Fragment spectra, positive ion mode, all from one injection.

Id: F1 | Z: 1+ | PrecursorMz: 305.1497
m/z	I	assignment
305.1498	100.0	C16H21N2O4+ (precursor)
191.0816	10.8	C10H11N2O2+
288.1443	4.4
168.1021	4.3	C9H14NO2+
186.1126	2.5	C9H16NO3+
112.0757	2.0	C6H10NO+
288.1234	1.7	C16H18NO4+
214.1076	1.5	C10H16NO4+
287.1394	1.3	C16H19N2O3+
146.0812	1.3	C6H12NO3+
140.0708	1.3	C7H10NO2+
189.0755	1.1
128.1071	1.0	C7H14NO+
188.0706	0.9	C11H10NO2+
Annotation: Ion formula probably C16H21N2O4+. Elutes at 2.2 min.

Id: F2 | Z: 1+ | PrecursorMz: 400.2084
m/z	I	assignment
311.1604	100.0	C15H23N2O5+
229.1549	68.2	C11H21N2O3+
140.0707	43.6	C7H10NO2+
215.1393	17.8	C10H19N2O3+
112.0758	17.3	C6H10NO+
230.1585	14.4
226.1077	13.8	C11H16NO4+
312.1640	11.6
212.0920	10.9	C10H14NO4+
142.0864	8.6	C7H12NO2+
283.1291	7.4	C13H19N2O5+
225.1603	6.4	C12H21N2O2+
116.0707	6.1	C5H10NO2+
186.0761	5.8	C8H12NO4+
Annotation: Ion formula probably C18H30N3O7+. Elutes at 2.3 min.

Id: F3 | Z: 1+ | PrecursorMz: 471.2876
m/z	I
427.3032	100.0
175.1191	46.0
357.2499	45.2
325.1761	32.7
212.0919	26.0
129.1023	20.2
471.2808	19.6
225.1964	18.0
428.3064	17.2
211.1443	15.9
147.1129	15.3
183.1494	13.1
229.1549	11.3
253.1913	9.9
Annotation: Small ions: 147.1129 C6H15N2O2+, 129.1023 C6H13N2O+. Elutes at 2.3 min.

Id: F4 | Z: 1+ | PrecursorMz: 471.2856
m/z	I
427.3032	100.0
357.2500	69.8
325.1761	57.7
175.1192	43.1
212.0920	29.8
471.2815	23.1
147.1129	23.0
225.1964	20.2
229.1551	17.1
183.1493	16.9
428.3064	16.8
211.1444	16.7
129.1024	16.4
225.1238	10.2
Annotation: Small ions: 147.1129 C6H15N2O2+, 129.1024 C6H13N2O+. Elutes at 2.3 min.

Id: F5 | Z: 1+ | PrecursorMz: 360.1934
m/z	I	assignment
217.1338	100.0	C13H17N2O+
201.1057	62.1
263.1401	53.5	C14H19N2O3+
153.1024	44.9	C8H13N2O+
245.1287	34.8	C14H17N2O2+
229.1008	29.6	C18H13+
360.1931	21.7	C19H26N3O4+ (precursor)
116.0707	15.8	C5H10NO2+
104.0529	8.8
120.0809	7.4	C8H10N+
218.1373	7.3
213.1236	6.4	C10H17N2O3+
264.1434	3.8
132.1020	3.6
Annotation: Ion formula probably C19H26N3O4+. A better scan would help confirm this. Elutes at 2.3 min.
Chance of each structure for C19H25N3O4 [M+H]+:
- 0.28 Pro-Phe-Pro, O=C(NC(Cc1ccccc1)C(=O)N1CCCC1C(=O)O)C1CCCN1
- 0.72 other

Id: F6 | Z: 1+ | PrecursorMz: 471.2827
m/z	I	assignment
357.2497	100.0	C17H33N4O4+
325.1760	90.1	C16H25N2O5+
212.0919	72.7	C10H14NO4+
148.0605	70.0	C5H10NO4+
229.1549	46.8	C11H21N2O3+
471.2824	43.6	C22H39N4O7+ (precursor)
147.1129	35.1	C6H15N2O2+
247.1291	32.8	C10H19N2O5+
129.1023	31.7	C6H13N2O+
211.1442	31.1	C11H19N2O2+
225.1235	28.0	C11H17N2O3+
183.1492	27.5	C10H19N2O+
427.3030	18.6
358.2529	16.7
Annotation: C22H39N4O7+; most likely C22H38N4O7 as [M+H]+. No structure assigned. Elutes at 2.4 min.

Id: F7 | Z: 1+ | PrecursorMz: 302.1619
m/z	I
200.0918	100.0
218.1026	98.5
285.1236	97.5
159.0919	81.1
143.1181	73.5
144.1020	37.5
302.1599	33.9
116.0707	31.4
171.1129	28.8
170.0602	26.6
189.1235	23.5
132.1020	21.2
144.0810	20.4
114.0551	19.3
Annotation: Small ions: 171.1129 C8H15N2O2+, 159.0919 C10H11N2+, 144.1020 C7H14NO2+, 144.0810 C10H10N+, 143.1181 C7H15N2O+, 132.1020 C6H14NO2+, 116.0707 C5H10NO2+, 114.0551 C5H8NO2+. Commonly read as 159.0919 (tryptophan immonium), though other structures fit. Elutes at 2.4 min.

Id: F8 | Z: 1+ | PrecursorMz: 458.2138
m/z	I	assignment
212.0919	100.0	C10H14NO4+
311.1604	41.7	C15H23N2O5+
215.1393	19.3	C10H19N2O3+
226.0712	18.8	C10H12NO5+
184.0970	14.4	C9H14NO3+
229.1549	13.3	C11H21N2O3+
198.0762	9.6	C9H12NO4+
213.0955	7.4
244.0820	7.3	C10H14NO6+
116.0707	6.1	C5H10NO2+
295.1292	5.5	C14H19N2O5+
413.2875	5.0
323.1241	4.9	C15H19N2O6+
238.1075	4.7	C12H16NO4+
Annotation: C20H32N3O9+; most likely C20H31N3O9 as [M+H]+. No structure assigned. Elutes at 2.4 min.

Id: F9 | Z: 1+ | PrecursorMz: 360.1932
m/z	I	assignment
217.1338	100.0	C13H17N2O+
245.1286	34.5	C14H17N2O2+
263.1397	19.0	C14H19N2O3+
116.0707	17.4	C5H10NO2+
201.1057	14.7
153.1023	11.1	C8H13N2O+
213.1235	8.6	C10H17N2O3+
120.0808	7.9	C8H10N+
201.1233	6.9	C9H17N2O3+
218.1373	6.5
229.1008	6.5	C18H13+
360.1929	4.9	C19H26N3O4+ (precursor)
247.1290	3.7
297.1295	3.1
Annotation: [M+H]+ of C19H25N3O4; probably Pro-Phe-Pro, O=C(NC(Cc1ccccc1)C(=O)N1CCCC1C(=O)O)C1CCCN1 or a near isomer. Class: Polypeptides. Elutes at 2.4 min.
Chance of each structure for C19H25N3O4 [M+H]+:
- 0.73 Pro-Phe-Pro, O=C(NC(Cc1ccccc1)C(=O)N1CCCC1C(=O)O)C1CCCN1
- 0.08 Phe-Pro-Pro, NC(Cc1ccccc1)C(=O)N1CCCC1C(=O)N1CCCC1C(=O)O
- 0.19 other

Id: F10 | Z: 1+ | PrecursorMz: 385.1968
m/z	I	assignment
207.1130	100.0	C11H15N2O2+
385.1978	48.1	C18H29N2O7+ (precursor)
116.0707	35.0	C5H10NO2+
240.1232	33.8	C12H18NO4+
311.1606	32.9	C15H23N2O5+
171.0654	24.0	C8H11O4+
120.0809	22.4	C8H10N+
212.0919	21.9	C10H14NO4+
208.1165	21.4
268.1182	19.8	C13H18NO5+
229.1552	16.1	C11H21N2O3+
263.1392	14.4	C14H19N2O3+
339.1714	13.8
143.0705	11.3	C7H11O3+
Annotation: Ion formula probably C18H29N2O7+. Elutes at 2.4 min.

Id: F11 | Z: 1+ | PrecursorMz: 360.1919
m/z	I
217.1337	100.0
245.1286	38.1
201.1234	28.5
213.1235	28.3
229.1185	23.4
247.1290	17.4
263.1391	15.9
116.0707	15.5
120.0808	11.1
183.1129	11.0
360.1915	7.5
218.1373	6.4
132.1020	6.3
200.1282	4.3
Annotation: Likely calcium adduct ion: CaC15H32N2O5+. Elutes at 2.5 min.

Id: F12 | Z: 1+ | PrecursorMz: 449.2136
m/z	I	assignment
189.0758	100.0	C8H13O5+
256.1544	68.3	C13H22NO4+
182.1177	36.3	C10H16NO2+
274.1650	15.6	C13H24NO5+
272.1127	12.7	C12H18NO6+
120.0808	10.6	C8H10N+
148.0604	10.4	C5H10NO4+
302.1600	10.1	C14H24NO6+
130.0499	8.1	C5H8NO3+
293.1496	7.6
200.1283	7.3	C10H18NO3+
357.1658	6.8	C16H25N2O7+
300.1077	6.7	C13H18NO7+
198.0764	6.3	C9H12NO4+
Annotation: Ion formula probably C19H33N2O10+. Elutes at 2.5 min.

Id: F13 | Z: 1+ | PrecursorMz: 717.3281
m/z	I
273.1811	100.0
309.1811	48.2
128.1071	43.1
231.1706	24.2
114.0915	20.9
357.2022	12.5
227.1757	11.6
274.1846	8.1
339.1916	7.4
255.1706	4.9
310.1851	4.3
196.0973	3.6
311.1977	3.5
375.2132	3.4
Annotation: Small ions: 128.1071 C7H14NO+, 114.0915 C6H12NO+. Elutes at 2.5 min.

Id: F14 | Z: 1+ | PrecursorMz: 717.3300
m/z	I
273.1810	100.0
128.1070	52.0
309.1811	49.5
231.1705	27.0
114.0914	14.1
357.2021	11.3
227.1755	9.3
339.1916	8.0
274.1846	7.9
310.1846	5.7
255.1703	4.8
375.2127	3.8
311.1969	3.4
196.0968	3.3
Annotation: Small ions: 128.1070 C7H14NO+, 114.0914 C6H12NO+. Elutes at 2.6 min.

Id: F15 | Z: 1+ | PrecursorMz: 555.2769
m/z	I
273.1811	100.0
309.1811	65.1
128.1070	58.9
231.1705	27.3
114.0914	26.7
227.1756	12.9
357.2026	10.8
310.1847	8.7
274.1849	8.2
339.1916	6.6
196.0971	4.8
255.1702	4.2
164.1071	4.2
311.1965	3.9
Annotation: Neutral losses: C12H20O10 to 231.1705. Small ions: 128.1070 C7H14NO+, 114.0914 C6H12NO+. Elutes at 2.6 min.

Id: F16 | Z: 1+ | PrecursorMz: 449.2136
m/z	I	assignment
189.0758	100.0	C8H13O5+
256.1545	33.4	C13H22NO4+
182.1177	26.9	C10H16NO2+
272.1130	14.9	C12H18NO6+
311.1603	12.1	C15H23N2O5+
293.1496	11.9
274.1650	10.0	C13H24NO5+
302.1600	8.7	C14H24NO6+
148.0605	8.3	C5H10NO4+
300.1080	8.3	C13H18NO7+
198.0761	6.0	C9H12NO4+
226.0712	5.8	C10H12NO5+
115.0390	5.6	C5H7O3+
357.1658	5.5	C16H25N2O7+
Annotation: Ion formula probably C19H33N2O10+. A better scan would help confirm this. Elutes at 2.6 min.

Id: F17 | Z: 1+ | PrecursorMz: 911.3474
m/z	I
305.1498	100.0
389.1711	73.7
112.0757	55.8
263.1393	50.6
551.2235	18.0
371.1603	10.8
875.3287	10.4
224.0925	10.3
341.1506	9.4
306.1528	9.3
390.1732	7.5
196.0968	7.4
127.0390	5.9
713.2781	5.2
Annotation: Neutral losses: 2 H2O to 875.3287. Small ions: 127.0390 C6H7O3+, 112.0757 C6H10NO+. Elutes at 2.7 min.

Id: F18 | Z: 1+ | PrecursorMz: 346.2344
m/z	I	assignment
187.1442	100.0	C9H19N2O2+
215.1393	71.3	C10H19N2O3+
233.1498	53.8	C10H21N2O4+
200.1282	53.2	C10H18NO3+
170.0813	32.1	C8H12NO3+
132.1020	26.9	C6H14NO2+
142.1227	26.6	C8H16NO+
311.1603	18.6
120.0656	14.7	C4H10NO3+
169.1337	14.6	C9H17N2O+
329.1711	13.2
197.1286	12.2	C10H17N2O2+
152.1071	11.9	C9H14NO+
199.1805	10.6	C11H23N2O+
Annotation: Tentatively Thr-Leu-Ile, CCC(C)C(NC(=O)C(CC(C)C)NC(=O)C(N)C(C)O)C(=O)O or a related isomer (C16H31N3O5, [M+H]+). Elutes at 2.7 min.

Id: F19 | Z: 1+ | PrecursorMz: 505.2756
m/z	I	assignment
461.2874	100.0	C23H37N6O4+
175.1191	46.1	C6H15N4O2+
359.1604	34.4	C19H23N2O5+
259.1807	25.3	C16H23N2O+
462.2907	18.0
287.1754	11.8	C17H23N2O2+
263.1392	11.1	C14H19N2O3+
444.2606	8.3	C23H34N5O4+
158.0926	8.0	C6H12N3O2+
233.1649	7.4	C14H21N2O+
400.2342	7.1	C21H30N5O3+
331.1770	6.6	C17H23N4O3+
146.0965	6.5	C10H12N+
225.1235	5.5	C11H17N2O3+
Annotation: Ion formula probably C24H37N6O6+. A better scan would help confirm this. Elutes at 2.7 min.

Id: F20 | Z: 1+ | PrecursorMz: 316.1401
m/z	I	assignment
252.1233	100.0	C13H18NO4+
140.0706	66.6	C7H10NO2+
188.0707	63.7	C11H10NO2+
132.1020	61.9	C6H14NO2+
270.1238	54.1
130.0652	50.8	C9H8N+
139.0390	45.5	C7H7O3+
205.0973	34.1
167.0340	30.4	C8H7O4+
186.0762	29.2	C8H12NO4+
112.0758	27.6	C6H10NO+
228.1233	24.1	C11H18NO4+
132.0809	20.1	C9H10N+
157.1338	17.4
Annotation: C14H22NO7+; most likely C14H21NO7 as [M+H]+. No structure assigned. A better scan would help confirm this. Elutes at 2.7 min.

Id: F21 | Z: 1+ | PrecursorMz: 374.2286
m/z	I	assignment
215.1392	100.0	C10H19N2O3+
243.1341	81.1	C11H19N2O4+
200.1281	40.5	C10H18NO3+
148.0605	29.0	C5H10NO4+
197.1285	23.2	C10H17N2O2+
102.0550	20.0	C4H8NO2+
132.1020	13.3	C6H14NO2+
150.0584	12.7
228.1233	11.4	C11H18NO4+
130.0499	9.5	C5H8NO3+
182.1177	8.8	C10H16NO2+
216.0868	8.0	C9H14NO5+
199.1805	7.2	C11H23N2O+
311.1604	7.1	C15H23N2O5+
Annotation: Tentatively Leu-Glu-Ile, CCC(C)C(NC(=O)C(CCC(=O)O)NC(=O)C(N)CC(C)C)C(=O)O or a related isomer (C17H31N3O6, [M+H]+). Elutes at 2.7 min.

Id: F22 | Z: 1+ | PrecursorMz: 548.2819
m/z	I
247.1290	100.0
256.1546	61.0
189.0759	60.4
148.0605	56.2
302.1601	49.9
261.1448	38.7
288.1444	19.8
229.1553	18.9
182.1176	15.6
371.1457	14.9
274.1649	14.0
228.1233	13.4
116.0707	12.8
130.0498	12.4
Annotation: Formula candidates: C24H42N3O11+ (score 0.54, explains 100%). Top candidate: [M+H]+ of C24H41N3O11. If C24H42N3O11+: peaks explained: 371.1457 C16H23N2O8+, 302.1601 C14H24NO6+, 288.1444 C13H22NO6+, 274.1649 C13H24NO5+, 261.1448 C11H21N2O5+, 256.1546 C13H22NO4+, 247.1290 C10H19N2O5+, 229.1553 C11H21N2O3+, 228.1233 C11H18NO4+, 189.0759 C8H13O5+, 182.1176 C10H16NO2+, 148.0605 C5H10NO4+, 130.0498 C5H8NO3+, 116.0707 C5H10NO2+. Elutes at 2.8 min.

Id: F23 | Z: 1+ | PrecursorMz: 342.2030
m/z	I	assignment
132.1019	100.0	C6H14NO2+
183.1129	73.5	C9H15N2O2+
183.1492	69.9	C10H19N2O+
211.1442	30.5	C11H19N2O2+
228.1208	12.8
245.1861	9.7	C12H25N2O3+
211.1078	8.1	C10H15N2O3+
226.1075	7.4	C11H16NO4+
118.0862	5.9	C5H12NO2+
325.1758	5.9	C16H25N2O5+
197.1285	4.7	C10H17N2O2+
184.1526	4.5
184.1162	4.2
279.1340	4.0	C14H19N2O4+
Annotation: C16H28N3O5+; most likely C16H27N3O5 as [M+H]+. No structure assigned. Elutes at 2.8 min.

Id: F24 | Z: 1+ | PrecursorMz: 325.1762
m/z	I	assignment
325.1762	100.0	C16H25N2O5+ (precursor)
195.0622	62.3
212.0919	51.5	C10H14NO4+
138.0914	26.6	C8H12NO+
307.1149	26.0
184.0970	25.6	C9H14NO3+
147.0588	24.5
166.0865	23.3	C9H12NO2+
229.1550	23.1	C11H21N2O3+
297.1237	17.7
144.0657	16.0	C6H10NO3+
116.0707	15.8	C5H10NO2+
194.0814	10.0	C10H12NO3+
106.9984	9.2	C2H3O5+
Annotation: Ion formula probably C16H25N2O5+. A better scan would help confirm this. Elutes at 2.9 min.

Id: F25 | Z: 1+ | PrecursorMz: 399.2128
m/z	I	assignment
336.1444	100.0	C17H22NO6+
212.0919	83.4	C10H14NO4+
120.0809	30.7	C8H10N+
325.1761	23.5	C16H25N2O5+
216.1022	19.0	C13H14NO2+
229.1549	15.8	C11H21N2O3+
244.0970	15.6
184.0970	15.1	C9H14NO3+
262.1076	14.9
337.1479	12.4
399.2131	11.9	C19H31N2O7+ (precursor)
234.1127	11.4	C13H16NO3+
240.1232	10.7	C12H18NO4+
116.0707	8.8	C5H10NO2+
Annotation: Ion formula probably C19H31N2O7+. Elutes at 2.9 min.

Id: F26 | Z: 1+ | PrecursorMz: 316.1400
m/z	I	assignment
270.1339	100.0	C13H20NO5+
183.0766	80.3
252.1233	79.2	C13H18NO4+
132.1020	65.7	C6H14NO2+
184.0606	41.5	C8H10NO4+
156.0656	25.1	C7H10NO3+
139.0390	22.9	C7H7O3+
167.0341	18.3	C8H7O4+
185.0446	16.6	C8H9O5+
184.0798	13.9
298.1291	13.2	C14H20NO6+
166.0502	9.3	C8H8NO3+
271.1372	9.2
253.1266	8.3
Annotation: C14H22NO7+; most likely C14H21NO7 as [M+H]+. No structure assigned. Class: Carboxylic acids and derivatives. Elutes at 3.0 min.

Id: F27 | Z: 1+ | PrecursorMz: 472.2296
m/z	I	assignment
325.1760	100.0	C16H25N2O5+
229.1549	46.2	C11H21N2O3+
212.0918	45.4	C10H14NO4+
295.1290	33.1	C14H19N2O5+
226.0711	27.0	C10H12NO5+
244.0816	24.1	C10H14NO6+
284.1131	21.9	C13H18NO6+
158.0965	19.6	C11H12N+
116.0706	17.6	C5H10NO2+
185.1075	14.5	C12H13N2+
298.1916	13.8	C18H24N3O+
243.1341	13.7	C11H19N2O4+
242.0660	12.8	C10H12NO6+
238.1076	11.8	C12H16NO4+
Annotation: C21H34N3O9+; most likely C21H33N3O9 as [M+H]+. No structure assigned. Elutes at 3.0 min.

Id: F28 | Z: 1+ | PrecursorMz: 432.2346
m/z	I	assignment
283.1291	100.0	C13H19N2O5+
231.1705	94.2	C11H23N2O3+
184.0605	51.6	C8H10NO4+
214.1075	48.4	C10H16NO4+
183.0765	39.3	C8H11N2O3+
202.0711	34.7	C8H12NO5+
255.1342	26.1	C12H19N2O4+
297.1447	25.5	C14H21N2O5+
228.1233	24.8	C11H18NO4+
263.1393	21.2
120.0808	18.2	C8H10N+
132.1020	18.0	C6H14NO2+
256.1183	17.1	C12H18NO5+
201.1234	17.1	C9H17N2O3+
Annotation: C19H34N3O8+; most likely C19H33N3O8 as [M+H]+. No structure assigned. Elutes at 3.1 min.

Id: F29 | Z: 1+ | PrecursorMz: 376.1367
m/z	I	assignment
376.1370	100.0	C17H23NNaO7+ (precursor)
262.1052	82.1	C12H17NNaO4+
166.0864	75.3	C9H12NO2+
120.0809	68.9	C8H10N+
183.1129	31.2
217.1338	8.2
263.1390	8.2
229.0685	6.2	C8H14NaO6+
263.1088	5.4
226.1077	4.0	C11H16NO4+
167.0897	3.3
183.1493	3.3
245.1288	3.2
313.1188	3.0
Annotation: C17H23NNaO7+; most likely C17H23NO7 as [M+Na]+. No structure assigned. Class: Carboxylic acids and derivatives. A better scan would help confirm this. Elutes at 3.1 min.

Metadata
Organism: Streptomyces mirabilis
Instrument: Q Exactive
Method: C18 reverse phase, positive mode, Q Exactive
Material: culture supernatant
Medium: R2A
Strain: Streptomyces mirabilis
Extract: methanol-water (1:1)
Study: Populus trees 153 microbial isolates
Tags: Populus tree, Plant-microbiome
